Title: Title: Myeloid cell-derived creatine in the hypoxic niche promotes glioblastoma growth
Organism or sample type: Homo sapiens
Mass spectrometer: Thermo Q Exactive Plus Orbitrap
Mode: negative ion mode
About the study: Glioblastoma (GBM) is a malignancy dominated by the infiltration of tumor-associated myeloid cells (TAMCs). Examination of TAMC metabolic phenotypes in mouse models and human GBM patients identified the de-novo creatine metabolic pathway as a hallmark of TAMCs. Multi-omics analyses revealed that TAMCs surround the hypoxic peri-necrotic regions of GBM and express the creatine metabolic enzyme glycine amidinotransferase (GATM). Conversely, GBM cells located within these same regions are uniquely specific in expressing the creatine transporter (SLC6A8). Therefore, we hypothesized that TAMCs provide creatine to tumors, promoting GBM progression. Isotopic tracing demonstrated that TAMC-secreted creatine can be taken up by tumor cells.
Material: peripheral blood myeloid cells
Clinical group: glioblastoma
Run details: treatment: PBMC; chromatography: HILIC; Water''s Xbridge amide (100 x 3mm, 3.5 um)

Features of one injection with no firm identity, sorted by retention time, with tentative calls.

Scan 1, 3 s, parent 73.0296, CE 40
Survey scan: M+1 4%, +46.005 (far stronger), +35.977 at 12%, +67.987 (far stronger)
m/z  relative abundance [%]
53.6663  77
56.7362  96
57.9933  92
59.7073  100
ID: Ion formula C3H5O2-; adduct and structure open. May be an in-source fragment. Some main peaks are unassigned, so the spectrum may be mixed.

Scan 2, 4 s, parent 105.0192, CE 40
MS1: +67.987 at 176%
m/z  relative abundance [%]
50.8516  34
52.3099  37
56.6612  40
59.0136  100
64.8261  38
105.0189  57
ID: Ion formula C3H5O4-; adduct and structure open. This scan alone may not settle the call.

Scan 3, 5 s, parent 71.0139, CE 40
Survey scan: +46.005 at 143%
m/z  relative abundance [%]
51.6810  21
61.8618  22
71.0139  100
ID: Ion formula C3H3O2-; adduct and structure open. Another ion of the same compound would help confirm this.

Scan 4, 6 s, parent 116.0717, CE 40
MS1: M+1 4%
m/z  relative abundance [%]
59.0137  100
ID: Ion formula C5H10NO2-; adduct and structure open.
Fragment ions: 59.0137 C2H3O2- loss of C3H7N

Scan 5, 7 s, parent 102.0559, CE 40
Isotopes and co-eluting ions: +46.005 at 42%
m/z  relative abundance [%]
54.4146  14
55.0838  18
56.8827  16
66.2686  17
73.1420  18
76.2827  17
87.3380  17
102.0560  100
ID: Ion formula C4H8NO2-; adduct and structure open. This scan alone may not settle the call. Some main peaks are unassigned, so the spectrum may be mixed.

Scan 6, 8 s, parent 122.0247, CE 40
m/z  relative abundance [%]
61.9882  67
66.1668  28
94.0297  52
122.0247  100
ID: Best ion formula, uncertain: C6H4NO2-. The spectrum may be mixed.

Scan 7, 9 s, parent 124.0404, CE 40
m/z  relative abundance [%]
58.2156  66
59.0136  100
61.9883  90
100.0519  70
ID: Ion formula C6H6NO2-; adduct and structure open. Some main peaks are unassigned, so the spectrum may be mixed.

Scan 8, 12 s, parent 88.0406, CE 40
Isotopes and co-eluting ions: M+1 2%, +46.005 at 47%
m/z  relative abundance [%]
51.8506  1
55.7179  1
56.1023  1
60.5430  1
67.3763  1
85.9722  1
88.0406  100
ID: Ion formula C3H6NO2-; adduct and structure open. May be an in-source fragment.

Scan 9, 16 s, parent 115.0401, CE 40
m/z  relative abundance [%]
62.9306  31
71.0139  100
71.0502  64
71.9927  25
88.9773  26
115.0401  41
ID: Likely formula C5H8O3 ([M-H]-, ion C5H7O3-). The spectrum may be mixed.
Fragment ions: 71.0139 C3H3O2- loss of C2H4O | 71.0502 C4H7O- loss of CO2 | 115.0401 C5H7O3- precursor
Ranked candidates for C5H8O3 [M-H]-: 2-Oxopentanoic acid, CCCC(=O)C(=O)O (6%) | 2,3-dimethyloxirane-2-carboxylic acid, CC1OC1(C)C(=O)O (6%) | 2-(3-methyloxiran-2-yl)acetic acid, CC1OC1CC(=O)O (in silico) (3%) | not listed (85%)

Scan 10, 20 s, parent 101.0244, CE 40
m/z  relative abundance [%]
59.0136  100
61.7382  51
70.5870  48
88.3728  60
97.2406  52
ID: Ion formula C4H5O3-; adduct and structure open. This scan alone may not settle the call. Some main peaks are unassigned, so the spectrum may be mixed. The spectrum may be mixed.

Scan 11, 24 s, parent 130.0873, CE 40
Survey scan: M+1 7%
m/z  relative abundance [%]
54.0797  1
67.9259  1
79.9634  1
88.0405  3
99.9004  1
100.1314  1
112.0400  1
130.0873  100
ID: Ion formula C6H12NO2-; adduct and structure open.

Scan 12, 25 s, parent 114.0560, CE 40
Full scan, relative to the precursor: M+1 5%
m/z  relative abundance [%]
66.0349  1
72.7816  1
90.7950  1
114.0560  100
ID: Ion formula C5H8NO2-; adduct and structure open. This scan alone may not settle the call.

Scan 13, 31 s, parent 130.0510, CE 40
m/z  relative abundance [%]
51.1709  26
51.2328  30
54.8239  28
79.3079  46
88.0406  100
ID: Ion formula C5H8NO3-; adduct and structure open. This scan alone may not settle the call. The spectrum may be mixed.

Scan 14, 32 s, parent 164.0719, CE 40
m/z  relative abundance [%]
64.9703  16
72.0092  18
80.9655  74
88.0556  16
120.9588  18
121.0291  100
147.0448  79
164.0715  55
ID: [M-H]- of C9H11NO2; probably Phenylalanine, NC(Cc1ccccc1)C(=O)O or a near isomer.
Fragment ions: 72.0092 C2H2NO2- loss of C7H8 | 121.0291 C7H5O2- loss of C2H5N | 147.0448 C9H7O2- loss of NH3 | 164.0715 C9H10NO2- precursor
Ranked candidates for C9H11NO2 [M-H]-: Phenylalanine, NC(Cc1ccccc1)C(=O)O (46%) | not listed (54%)

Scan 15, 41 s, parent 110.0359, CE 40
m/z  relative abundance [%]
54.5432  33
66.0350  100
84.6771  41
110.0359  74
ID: Ion formula C4H4N3O-; adduct and structure open. This scan alone may not settle the call.

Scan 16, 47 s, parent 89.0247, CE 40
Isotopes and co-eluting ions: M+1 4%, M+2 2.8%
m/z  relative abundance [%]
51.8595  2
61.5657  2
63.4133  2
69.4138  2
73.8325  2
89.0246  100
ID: Best ion formula, uncertain: C3H5O3-. This scan alone may not settle the call.

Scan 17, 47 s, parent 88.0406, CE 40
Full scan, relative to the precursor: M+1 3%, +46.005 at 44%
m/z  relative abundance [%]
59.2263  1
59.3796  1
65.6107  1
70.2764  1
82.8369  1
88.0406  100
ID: Ion formula C3H6NO2-; adduct and structure open. May be an in-source fragment.

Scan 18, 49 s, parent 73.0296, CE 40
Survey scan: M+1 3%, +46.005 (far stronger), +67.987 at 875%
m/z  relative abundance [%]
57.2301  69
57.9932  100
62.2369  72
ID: Ion formula C3H5O2-; adduct and structure open. May be an in-source fragment. Some main peaks are unassigned, so the spectrum may be mixed.

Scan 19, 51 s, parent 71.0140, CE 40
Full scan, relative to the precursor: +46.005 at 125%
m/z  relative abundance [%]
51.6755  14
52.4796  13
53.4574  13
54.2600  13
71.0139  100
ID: Best ion formula, uncertain: C3H3O2-. Another ion of the same compound would help confirm this.
